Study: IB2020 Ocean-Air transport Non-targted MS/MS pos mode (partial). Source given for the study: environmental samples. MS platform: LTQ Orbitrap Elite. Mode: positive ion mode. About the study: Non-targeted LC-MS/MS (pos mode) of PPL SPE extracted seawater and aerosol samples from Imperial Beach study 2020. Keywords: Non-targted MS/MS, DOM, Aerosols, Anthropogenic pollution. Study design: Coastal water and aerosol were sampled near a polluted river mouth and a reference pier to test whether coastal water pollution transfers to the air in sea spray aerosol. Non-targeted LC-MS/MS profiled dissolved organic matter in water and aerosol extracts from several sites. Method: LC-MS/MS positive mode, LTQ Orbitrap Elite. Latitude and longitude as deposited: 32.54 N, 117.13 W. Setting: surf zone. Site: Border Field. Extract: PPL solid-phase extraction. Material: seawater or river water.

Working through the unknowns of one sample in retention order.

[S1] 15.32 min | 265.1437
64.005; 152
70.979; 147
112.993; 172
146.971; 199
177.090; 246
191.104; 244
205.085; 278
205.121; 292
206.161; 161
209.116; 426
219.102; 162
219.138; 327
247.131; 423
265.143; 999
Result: Ion formula C15H21O4+; adduct and structure open.

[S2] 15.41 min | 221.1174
95.050; 21
137.060; 35 <C8H9O2+>
147.081; 24 <C10H11O+>
161.060; 40 <C10H9O2+>
161.096; 66 <C11H13O+>
165.054; 318 <C9H9O3+>
175.076; 48
175.112; 49 <C12H15O+>
179.070; 22 <C10H11O3+>
179.106; 264 <C11H15O2+>
192.177; 21
193.122; 68 <C12H17O2+>
203.105; 106 <C13H15O2+>
221.115; 999 <C13H17O3+ precursor>
Result: Likely formula C13H16O3 ([M+H]+, ion C13H17O3+).

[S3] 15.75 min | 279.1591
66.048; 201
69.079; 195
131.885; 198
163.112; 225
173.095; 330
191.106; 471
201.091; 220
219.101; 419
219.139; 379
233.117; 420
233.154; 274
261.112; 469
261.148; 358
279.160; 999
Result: Ion formula C16H23O4+; adduct and structure open.

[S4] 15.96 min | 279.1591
60.893; 264
175.110; 340 <C12H15O+>
201.090; 265 <C13H13O2+>
205.085; 488 <C12H13O3+>
205.122; 395 <C13H17O2+>
215.104; 379
219.101; 760 <C13H15O3+>
219.138; 253 <C14H19O2+>
233.117; 649 <C14H17O3+>
233.154; 257
261.111; 774
261.151; 258
261.184; 325
279.159; 999 <C16H23O4+ precursor>
Result: Ion formula C16H23O4+; adduct and structure open.
Chance of each structure for C16H22O4 [M+H]+: COc1c2c(c(CC(C)O)c3c1OC(C)C3)OC(C)C2 (0.13) | COc1c2c(c(CCCO)c3c1OC(C)C3)OC(C)C2 (0.08) | COc1c2c(c(C(C)(C)O)c3c1OC(C)C3)OC(C)C2 (0.07) | COc1c2c(c(C(C)CO)c3c1OC(C)C3)OC(C)C2 (0.03) | something else (0.69)
